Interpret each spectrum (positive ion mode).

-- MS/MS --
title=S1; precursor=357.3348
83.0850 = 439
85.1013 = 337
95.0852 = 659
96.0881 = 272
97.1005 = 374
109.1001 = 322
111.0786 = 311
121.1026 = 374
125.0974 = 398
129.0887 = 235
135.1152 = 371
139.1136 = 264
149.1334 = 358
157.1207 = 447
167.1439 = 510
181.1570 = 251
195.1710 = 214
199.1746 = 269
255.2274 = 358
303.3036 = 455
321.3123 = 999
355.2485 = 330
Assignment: Ion formula C22H45O3+; adduct and structure open. Retention time: 6.4 min.

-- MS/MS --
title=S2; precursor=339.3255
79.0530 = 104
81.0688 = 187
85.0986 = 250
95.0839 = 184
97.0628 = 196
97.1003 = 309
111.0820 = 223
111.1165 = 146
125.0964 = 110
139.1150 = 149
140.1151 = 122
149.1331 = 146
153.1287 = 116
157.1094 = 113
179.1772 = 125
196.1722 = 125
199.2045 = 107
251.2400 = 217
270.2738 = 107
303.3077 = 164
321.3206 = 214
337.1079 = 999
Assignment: Ion formula C22H43O2+; adduct and structure open. Much of the strong signal is not assigned to this ion. Retention time: 6.4 min.

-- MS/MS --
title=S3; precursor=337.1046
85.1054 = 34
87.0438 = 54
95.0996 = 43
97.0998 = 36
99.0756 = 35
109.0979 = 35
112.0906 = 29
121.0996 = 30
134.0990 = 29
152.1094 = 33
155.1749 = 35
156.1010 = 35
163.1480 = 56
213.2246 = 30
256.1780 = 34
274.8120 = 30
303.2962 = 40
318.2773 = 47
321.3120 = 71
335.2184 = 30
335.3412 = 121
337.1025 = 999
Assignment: Best ion formula, uncertain: C18H18NaO5+. This spectrum alone may not be enough to confirm it. Retention time: 6.4 min.

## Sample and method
Organism or sample type: Homo sapiens
Instrument: maXis
Run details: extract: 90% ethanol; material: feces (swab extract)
Project: AMG 500 09202016
Keywords: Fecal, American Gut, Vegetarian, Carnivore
